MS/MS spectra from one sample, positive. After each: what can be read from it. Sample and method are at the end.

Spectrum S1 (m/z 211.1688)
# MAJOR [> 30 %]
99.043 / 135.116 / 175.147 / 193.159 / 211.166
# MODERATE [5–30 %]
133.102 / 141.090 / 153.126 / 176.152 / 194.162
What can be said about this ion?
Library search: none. Ranked ion formulas (unconfirmed): C13H23O2+ (score 0.94, explains 63%). Under C13H23O2+: main product ions: 193.159 C13H21O+, 175.147 C13H19+, 153.126 C10H17O+, 141.090 C8H13O2+, 135.116 C10H15+, 133.102 C10H13+, 99.043 C5H7O2+. Precursor loses H2O to 193.159, 2 H2O to 175.147. RT = 3.9 min

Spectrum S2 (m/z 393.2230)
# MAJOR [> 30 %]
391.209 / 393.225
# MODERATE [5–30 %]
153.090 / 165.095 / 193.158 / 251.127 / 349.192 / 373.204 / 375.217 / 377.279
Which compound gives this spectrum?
Ion formula probably C20H34NaO6+. This scan alone may not settle the call. RT = 3.8 min

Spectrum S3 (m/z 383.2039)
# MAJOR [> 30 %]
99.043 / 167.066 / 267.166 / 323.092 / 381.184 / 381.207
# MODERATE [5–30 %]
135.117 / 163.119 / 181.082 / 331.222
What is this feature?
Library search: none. Formula: undetermined. Low-mass fragments fit 135.117 C10H15+. RT = 3.9 min

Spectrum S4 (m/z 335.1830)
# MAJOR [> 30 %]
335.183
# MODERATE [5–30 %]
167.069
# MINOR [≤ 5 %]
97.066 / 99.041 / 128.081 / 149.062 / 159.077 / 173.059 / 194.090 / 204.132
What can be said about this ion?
Ion formula probably C17H28NaO5+. This scan alone may not settle the call. RT = 3.8 min

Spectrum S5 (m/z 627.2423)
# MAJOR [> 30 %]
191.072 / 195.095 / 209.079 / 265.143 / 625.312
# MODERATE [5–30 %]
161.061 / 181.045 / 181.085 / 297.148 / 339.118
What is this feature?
Ion formula probably C33H39O12+. This scan alone may not settle the call. Much of the strong signal is not assigned to this ion. RT = 3.8 min

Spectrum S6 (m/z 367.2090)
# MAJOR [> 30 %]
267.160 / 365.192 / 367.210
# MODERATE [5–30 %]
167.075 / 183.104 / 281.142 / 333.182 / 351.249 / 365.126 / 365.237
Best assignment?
Ion formula probably C20H31O6+. This scan alone may not settle the call. RT = 3.9 min

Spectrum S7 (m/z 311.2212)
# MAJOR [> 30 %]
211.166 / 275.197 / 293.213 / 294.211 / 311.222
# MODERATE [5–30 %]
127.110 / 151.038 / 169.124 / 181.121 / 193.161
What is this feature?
C18H31O4+; most likely C18H30O4 as [M+H]+. No structure assigned. RT = 3.8 min

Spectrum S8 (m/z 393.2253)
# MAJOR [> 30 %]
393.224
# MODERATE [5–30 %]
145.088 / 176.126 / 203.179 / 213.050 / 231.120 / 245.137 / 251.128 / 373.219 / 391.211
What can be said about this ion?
Ion formula probably C20H34NaO6+. This scan alone may not settle the call. RT = 3.9 min

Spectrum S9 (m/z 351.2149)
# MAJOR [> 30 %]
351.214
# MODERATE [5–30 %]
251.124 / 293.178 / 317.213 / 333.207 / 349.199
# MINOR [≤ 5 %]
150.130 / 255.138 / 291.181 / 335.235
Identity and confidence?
Ion formula probably C20H31O5+. This scan alone may not settle the call. RT = 3.9 min

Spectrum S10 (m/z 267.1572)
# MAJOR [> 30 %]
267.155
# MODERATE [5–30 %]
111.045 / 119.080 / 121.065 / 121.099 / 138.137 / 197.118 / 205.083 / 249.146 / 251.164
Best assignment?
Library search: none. Formula: undetermined. Precursor loses H2O to 249.146, C6H10O4 to 121.099. RT = 3.8 min

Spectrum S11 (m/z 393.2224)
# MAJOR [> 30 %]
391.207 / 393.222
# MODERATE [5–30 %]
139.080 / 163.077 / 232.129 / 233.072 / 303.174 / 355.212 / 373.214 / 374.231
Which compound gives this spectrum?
Ion formula probably C20H34NaO6+. This scan alone may not settle the call. RT = 3.9 min

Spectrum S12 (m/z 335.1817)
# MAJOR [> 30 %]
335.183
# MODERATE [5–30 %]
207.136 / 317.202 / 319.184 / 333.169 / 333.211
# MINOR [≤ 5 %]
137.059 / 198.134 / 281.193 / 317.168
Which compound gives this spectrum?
Ion formula probably C17H28NaO5+. This scan alone may not settle the call. RT = 3.9 min

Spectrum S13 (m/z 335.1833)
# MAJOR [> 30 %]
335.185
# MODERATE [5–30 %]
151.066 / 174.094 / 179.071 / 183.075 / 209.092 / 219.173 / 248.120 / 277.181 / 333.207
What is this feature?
Ion formula probably C17H28NaO5+. This scan alone may not settle the call. RT = 3.9 min

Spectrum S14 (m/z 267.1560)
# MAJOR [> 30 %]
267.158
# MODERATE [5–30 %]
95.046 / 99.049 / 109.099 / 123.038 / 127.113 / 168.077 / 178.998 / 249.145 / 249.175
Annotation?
Ion formula probably C13H24NaO4+. This scan alone may not settle the call. RT = 4.1 min

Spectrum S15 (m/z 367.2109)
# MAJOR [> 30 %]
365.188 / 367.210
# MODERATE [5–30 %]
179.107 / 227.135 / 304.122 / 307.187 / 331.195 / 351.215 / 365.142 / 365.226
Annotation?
Ion formula probably C20H31O6+. Much of the strong signal is not assigned to this ion. RT = 3.9 min

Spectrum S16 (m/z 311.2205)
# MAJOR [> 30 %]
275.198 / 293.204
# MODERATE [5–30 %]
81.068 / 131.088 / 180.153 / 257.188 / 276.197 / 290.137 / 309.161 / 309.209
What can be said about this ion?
C18H31O4+; most likely C18H30O4 as [M+H]+. No structure assigned. RT = 4.0 min

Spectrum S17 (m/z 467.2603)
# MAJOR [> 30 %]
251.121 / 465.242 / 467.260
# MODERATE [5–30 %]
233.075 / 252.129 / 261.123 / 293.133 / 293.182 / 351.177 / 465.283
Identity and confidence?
Ion formula probably C23H40NaO8+. This spectrum alone may not be enough to confirm it. RT = 4.1 min

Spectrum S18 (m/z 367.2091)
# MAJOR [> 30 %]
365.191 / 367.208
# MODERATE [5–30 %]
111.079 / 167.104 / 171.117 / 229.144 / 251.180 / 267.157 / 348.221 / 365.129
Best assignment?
Ion formula probably C20H31O6+. This scan alone may not settle the call. RT = 4.0 min

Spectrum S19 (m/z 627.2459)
# MAJOR [> 30 %]
209.080 [C11H13O4+]
# MODERATE [5–30 %]
167.066 / 177.055 [C10H9O3+] / 181.087 [C10H13O3+] / 187.075 [C12H11O2+] / 191.069 [C11H11O3+] / 210.083 / 223.139 / 416.150 / 417.154 [C22H25O8+]
Annotation?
Ion formula probably C33H39O12+. This scan alone may not settle the call. RT = 3.8 min

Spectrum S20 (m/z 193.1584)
# MAJOR [> 30 %]
135.117 [C10H15+ (loss of C3H6O)] / 175.147 [C13H19+ (loss of H2O)] / 193.157 [C13H21O+ (precursor)]
# MODERATE [5–30 %]
105.066 / 125.094 / 133.100 [C10H13+ (loss of C3H8O)] / 136.117 / 145.100 / 176.154 / 177.134
Identity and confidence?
C13H21O+; most likely C13H20O as [M+H]+. No structure assigned. RT = 3.9 min.
Ranked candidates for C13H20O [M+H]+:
- 1-(3-methyl-6-prop-1-en-2-ylcyclohex-2-en-1-yl)propan-2-one, C=C(C)C1CCC(C)=CC1CC(C)=O: 0.09
- CC(=O)CCC1=C(C)C=CCC1(C)C: 0.08
- not listed: 0.83

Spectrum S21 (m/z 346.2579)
# MAJOR [> 30 %]
311.222 [C18H31O4+ (loss of H2O + NH3)]
# MODERATE [5–30 %]
155.104 / 171.118 [C13H15+] / 193.157 / 211.166 / 232.178 / 257.196 / 293.210 [C18H29O3+ (loss of 2 H2O + NH3)] / 312.222 / 346.254 [C18H36NO5+ (precursor)]
What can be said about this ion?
Ion formula probably C18H36NO5+. RT = 3.8 min

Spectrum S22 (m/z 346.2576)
# MAJOR [> 30 %]
311.221 [C18H31O4+ (loss of H2O + NH3)]
# MODERATE [5–30 %]
115.037 / 155.104 / 189.123 / 193.163 / 211.172 / 291.194 / 293.213 [C18H29O3+ (loss of 2 H2O + NH3)] / 312.225 / 346.257 [C18H36NO5+ (precursor)]
Which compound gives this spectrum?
Ion formula probably C18H36NO5+. RT = 3.8 min

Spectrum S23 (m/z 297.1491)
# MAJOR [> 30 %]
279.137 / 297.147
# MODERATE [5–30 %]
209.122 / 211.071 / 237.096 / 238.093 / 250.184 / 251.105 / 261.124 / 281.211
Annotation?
The ion is C19H21O3+. This scan alone may not settle the call. RT = 3.8 min

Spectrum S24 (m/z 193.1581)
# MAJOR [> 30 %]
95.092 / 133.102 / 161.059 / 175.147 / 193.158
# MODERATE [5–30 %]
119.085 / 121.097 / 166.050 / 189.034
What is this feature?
Ion formula probably C13H21O+. RT = 4.0 min

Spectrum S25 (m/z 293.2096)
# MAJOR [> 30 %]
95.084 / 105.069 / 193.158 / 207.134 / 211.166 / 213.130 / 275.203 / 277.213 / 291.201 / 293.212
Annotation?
Ion formula probably C18H29O3+. This scan alone may not settle the call. RT = 3.8 min

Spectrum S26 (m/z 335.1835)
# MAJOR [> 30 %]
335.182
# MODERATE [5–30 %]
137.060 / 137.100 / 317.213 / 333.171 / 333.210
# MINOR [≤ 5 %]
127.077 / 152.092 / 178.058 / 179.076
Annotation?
Ion formula probably C17H28NaO5+. This scan alone may not settle the call. RT = 3.8 min

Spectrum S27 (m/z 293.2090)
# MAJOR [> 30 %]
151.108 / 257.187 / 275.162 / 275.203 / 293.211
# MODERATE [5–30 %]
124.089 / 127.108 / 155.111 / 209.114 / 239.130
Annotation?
Ion formula probably C18H29O3+. This scan alone may not settle the call. Much of the strong signal is not assigned to this ion. RT = 3.8 min

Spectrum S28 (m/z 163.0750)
# MAJOR [> 30 %]
105.033 [C7H5O+ (loss of C3H6O)] / 163.075 [C10H11O2+ (precursor)]
# MODERATE [5–30 %]
106.036
# MINOR [≤ 5 %]
123.080 / 131.050
Identity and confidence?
Ion formula probably C10H11O2+. May be an in-source fragment. RT = 4.0 min

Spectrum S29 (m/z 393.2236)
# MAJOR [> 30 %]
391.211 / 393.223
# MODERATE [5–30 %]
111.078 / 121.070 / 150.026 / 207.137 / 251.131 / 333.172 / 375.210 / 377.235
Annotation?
Ion formula probably C20H34NaO6+. This scan alone may not settle the call. RT = 3.8 min

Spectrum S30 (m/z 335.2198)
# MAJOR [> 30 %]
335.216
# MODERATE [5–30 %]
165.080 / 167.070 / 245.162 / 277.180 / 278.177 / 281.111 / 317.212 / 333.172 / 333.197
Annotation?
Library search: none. Ranked ion formulas (unconfirmed): C20H31O4+ (score 0.90, explains 43%). If right, neutral C20H30O4, [M+H]+. Under C20H31O4+: assigned ions: 317.212 C20H29O3+, 277.180 C17H25O3+, 167.070 C9H11O3+. RT = 3.9 min

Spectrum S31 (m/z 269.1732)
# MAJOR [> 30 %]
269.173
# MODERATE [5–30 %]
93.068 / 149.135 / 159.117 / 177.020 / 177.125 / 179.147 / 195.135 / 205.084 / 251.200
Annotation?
Ion formula probably C15H25O4+. RT = 4.0 min

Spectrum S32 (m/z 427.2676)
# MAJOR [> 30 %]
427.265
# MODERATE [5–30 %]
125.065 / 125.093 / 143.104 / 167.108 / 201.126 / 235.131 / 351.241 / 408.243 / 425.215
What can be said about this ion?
Ion formula probably C23H39O7+. RT = 4.0 min

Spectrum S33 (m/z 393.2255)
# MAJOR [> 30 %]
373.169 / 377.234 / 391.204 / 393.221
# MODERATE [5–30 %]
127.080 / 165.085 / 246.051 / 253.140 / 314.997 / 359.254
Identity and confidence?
Ion formula probably C20H34NaO6+. This scan alone may not settle the call. Much of the strong signal is not assigned to this ion. RT = 4.0 min

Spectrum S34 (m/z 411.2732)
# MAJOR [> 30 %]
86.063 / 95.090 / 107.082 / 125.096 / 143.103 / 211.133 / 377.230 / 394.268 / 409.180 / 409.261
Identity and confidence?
Ion formula probably C23H39O6+. Much of the strong signal is not assigned to this ion. RT = 4.1 min

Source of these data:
Mass spectrometer: maXis
Run type: blank
Dataset: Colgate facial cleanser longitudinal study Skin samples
